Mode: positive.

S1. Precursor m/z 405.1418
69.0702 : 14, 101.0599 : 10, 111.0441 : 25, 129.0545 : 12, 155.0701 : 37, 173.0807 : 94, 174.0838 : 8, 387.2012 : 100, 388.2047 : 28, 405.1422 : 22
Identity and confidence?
Likely formula C21H22N2O5 ([M+Na]+, ion C21H22N2NaO5+). Another ion of the same compound would help confirm this. (p = 0.71). RT 1539 s.
Peak assignments: 405.1422 precursor | 173.0807 C8H13O4+ | 155.0701 C8H11O3+ | 129.0545 C6H9O3+ | 111.0441 C6H7O2+ | 101.0599 C5H9O2+ | 69.0702 C5H9+

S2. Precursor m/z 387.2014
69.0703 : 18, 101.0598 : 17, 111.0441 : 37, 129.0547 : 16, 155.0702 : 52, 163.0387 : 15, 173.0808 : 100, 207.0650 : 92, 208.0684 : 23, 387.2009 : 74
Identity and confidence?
Tentatively CC1(C)COC(=O)CCCCC(=O)OCCOC(=O)CCCCC(=O)OC1 or a related isomer (C19H30O8, [M+H]+). (p = 0.51). RT 1538 s.
Chance of each structure for C19H30O8 [M+H]+: CC1(C)COC(=O)CCCCC(=O)OCCOC(=O)CCCCC(=O)OC1 (0.43) | none of these (0.57)
Peak assignments: 387.2009 precursor | 207.0650 C11H11O4+ | 173.0808 C8H13O4+ | 163.0387 C9H7O3+ | 155.0702 C8H11O3+ | 129.0547 C6H9O3+ | 111.0441 C6H7O2+ | 101.0598 C5H9O2+ | 69.0703 C5H9+

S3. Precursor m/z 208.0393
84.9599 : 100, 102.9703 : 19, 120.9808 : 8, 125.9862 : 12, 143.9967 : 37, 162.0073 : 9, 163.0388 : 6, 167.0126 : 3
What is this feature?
Likely calcium adduct ion: CaC7H10N3O2+. (p = 0.80). RT 1541 s.

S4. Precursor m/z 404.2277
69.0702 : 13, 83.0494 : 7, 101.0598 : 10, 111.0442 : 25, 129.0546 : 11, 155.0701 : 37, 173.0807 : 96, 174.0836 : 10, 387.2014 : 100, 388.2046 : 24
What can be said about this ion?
Tentatively CC1(C)COC(=O)CCCCC(=O)OCCOC(=O)CCCCC(=O)OC1 or a related isomer (C19H30O8, [M+NH4]+). (p = 0.50). RT 1539 s.
Chance of each structure for C19H30O8 [M+NH4]+: CC1(C)COC(=O)CCCCC(=O)OCCOC(=O)CCCCC(=O)OC1 (0.43) | none of these (0.57)
Peak assignments: 387.2014 C19H31O8+ loss of NH3 | 173.0807 C8H13O4+ | 155.0701 C8H11O3+ | 129.0546 C6H9O3+ | 111.0442 C6H7O2+ | 101.0598 C5H9O2+ | 83.0494 C5H7O+ | 69.0702 C5H9+

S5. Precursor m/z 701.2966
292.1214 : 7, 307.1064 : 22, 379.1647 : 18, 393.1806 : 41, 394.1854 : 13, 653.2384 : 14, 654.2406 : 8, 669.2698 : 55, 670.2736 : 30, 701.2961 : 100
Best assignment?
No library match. Tentative formulas, best first: C42H39F2N4O4+ (score 0.33, explains 100%). Neutral losses: CH4O to 669.2698. RT 1537 s.

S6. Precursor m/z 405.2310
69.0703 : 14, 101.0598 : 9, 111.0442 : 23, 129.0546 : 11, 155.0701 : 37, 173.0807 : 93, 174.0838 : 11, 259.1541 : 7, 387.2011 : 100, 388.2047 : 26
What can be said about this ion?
Likely formula C19H30O8 ([M+NH4]+, ion C19H34NO8+). What was isolated is the M+1 isotope of that ion. (p = 0.82). RT 1541 s.

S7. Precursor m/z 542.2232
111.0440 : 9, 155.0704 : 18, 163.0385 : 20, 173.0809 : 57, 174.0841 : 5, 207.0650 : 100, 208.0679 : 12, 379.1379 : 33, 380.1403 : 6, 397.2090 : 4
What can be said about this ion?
Best ion formula, uncertain: C25H36NO12+. (p = 0.55). RT 1541 s.
Peak assignments: 379.1379 C19H23O8+ | 207.0650 C11H11O4+ | 173.0809 C8H13O4+ | 163.0385 C9H7O3+ | 155.0704 C8H11O3+ | 111.0440 C6H7O2+

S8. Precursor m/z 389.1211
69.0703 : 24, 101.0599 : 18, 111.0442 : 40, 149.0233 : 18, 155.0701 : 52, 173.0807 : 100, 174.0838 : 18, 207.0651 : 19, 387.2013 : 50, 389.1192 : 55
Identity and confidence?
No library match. No formula scored well. Fragments with one fitting formula: 101.0599 C5H9O2+, 69.0703 C5H9+. RT 1543 s.

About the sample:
Organism: Mitragyna speciosa
MS platform: Q Exactive Plus
Method: positive mode, Q Exactive Plus
Strain: red vein
Material: leaf
Dataset: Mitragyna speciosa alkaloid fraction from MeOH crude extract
